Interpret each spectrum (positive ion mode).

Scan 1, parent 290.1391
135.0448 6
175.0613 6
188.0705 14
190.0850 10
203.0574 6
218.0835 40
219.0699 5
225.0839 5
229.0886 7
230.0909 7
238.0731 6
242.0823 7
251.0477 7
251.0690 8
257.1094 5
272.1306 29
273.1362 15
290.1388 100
Ion C16H20NO4+, likely [M+H]+ of C16H19NO4; structure open. Estimated probability 0.79. It comes off at 2.2 min.
Peak assignments: m/z 290.1388 precursor; m/z 272.1306 C16H18NO3+ (loss of H2O); m/z 242.0823 C14H12NO3+ (loss of C2H8O); m/z 229.0886 C14H13O3+ (loss of C2H7NO); m/z 218.0835 C12H12NO3+ (loss of C4H8O); m/z 188.0705 C11H10NO2+; m/z 135.0448 C8H7O2+
Ranked candidates for C16H19NO4 [M+H]+: 0.14 C=C(C)C(O)Cc1c(OC)c2cccc(OC)c2[nH]c1=O; 0.12 Balfourodine, COc1cccc2c(=O)c3c(n(C)c12)OC(C(C)(C)O)C3; 0.74 something else

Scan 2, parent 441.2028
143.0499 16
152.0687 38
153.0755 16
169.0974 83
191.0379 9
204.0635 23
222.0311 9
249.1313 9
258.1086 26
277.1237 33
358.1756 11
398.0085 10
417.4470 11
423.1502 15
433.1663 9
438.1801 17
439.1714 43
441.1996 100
Ion C24H29N2O6+, likely [M+H]+ of C24H28N2O6; structure open. A better scan would help confirm this. Estimated probability 0.71. It comes off at 2.2 min.
Peak assignments: m/z 441.1996 precursor; m/z 277.1237 C19H17O2+; m/z 169.0974 C8H13N2O2+; m/z 153.0755 C5H13O5+; m/z 143.0499 C10H7O+

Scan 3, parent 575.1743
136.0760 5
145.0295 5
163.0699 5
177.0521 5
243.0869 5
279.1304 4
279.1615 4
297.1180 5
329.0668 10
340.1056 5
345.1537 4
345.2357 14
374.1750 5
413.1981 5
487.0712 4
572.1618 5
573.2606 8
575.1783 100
Tentative composition C26H32NaO13+. A better scan would help confirm this. Estimated probability 0.81. It comes off at 2.2 min.
Peak assignments: m/z 575.1783 precursor; m/z 297.1180 C11H21O9+; m/z 279.1615 C16H23O4+; m/z 177.0521 C8H10NaO3+; m/z 145.0295 C9H5O2+

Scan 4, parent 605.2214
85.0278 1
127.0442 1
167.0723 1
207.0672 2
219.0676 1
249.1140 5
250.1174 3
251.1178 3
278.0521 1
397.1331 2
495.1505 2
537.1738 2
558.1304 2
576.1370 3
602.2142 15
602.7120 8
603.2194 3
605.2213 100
Tentative composition C28H38NaO13+. It comes off at 2.3 min.

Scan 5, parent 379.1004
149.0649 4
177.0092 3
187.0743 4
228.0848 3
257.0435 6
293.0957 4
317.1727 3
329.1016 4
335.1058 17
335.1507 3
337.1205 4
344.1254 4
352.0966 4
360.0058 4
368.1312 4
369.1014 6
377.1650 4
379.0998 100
Composition C16H20NaO9+; not identified further. This ion alone may not settle the call. It comes off at 2.3 min.

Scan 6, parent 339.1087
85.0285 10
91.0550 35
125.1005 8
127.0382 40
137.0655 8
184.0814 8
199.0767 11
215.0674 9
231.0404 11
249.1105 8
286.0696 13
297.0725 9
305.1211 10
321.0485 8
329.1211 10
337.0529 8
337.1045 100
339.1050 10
Composition C16H19O8+; not identified further. A better scan would help confirm this. It comes off at 2.3 min.

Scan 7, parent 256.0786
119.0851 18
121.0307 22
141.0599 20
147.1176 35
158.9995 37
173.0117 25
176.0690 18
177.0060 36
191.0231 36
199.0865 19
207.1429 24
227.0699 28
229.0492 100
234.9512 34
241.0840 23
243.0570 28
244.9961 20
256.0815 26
No annotation. It comes off at 2.3 min.

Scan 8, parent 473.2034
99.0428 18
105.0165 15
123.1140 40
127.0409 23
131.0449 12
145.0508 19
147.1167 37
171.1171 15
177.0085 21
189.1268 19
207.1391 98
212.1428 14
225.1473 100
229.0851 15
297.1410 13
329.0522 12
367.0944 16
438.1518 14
Tentative composition C22H33O11+. Estimated probability 0.66. It comes off at 2.3 min.
Peak assignments: m/z 329.0522 C13H13O10+; m/z 229.0851 C14H13O3+; m/z 225.1473 C13H21O3+; m/z 207.1391 C13H19O2+; m/z 189.1268 C13H17O+; m/z 171.1171 C13H15+; m/z 147.1167 C11H15+; m/z 145.0508 C6H9O4+

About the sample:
Organism: Citrus sinensis
MS platform: maXis 4G
Preparation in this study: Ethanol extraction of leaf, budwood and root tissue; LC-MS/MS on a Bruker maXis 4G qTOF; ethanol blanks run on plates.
Extract: ethanol
Genotype: rootstock Swingle
Material: Budwood
Health: Sick
Disease rating: 5
Setting: orchard grove
Strain: Hamlin scion
Data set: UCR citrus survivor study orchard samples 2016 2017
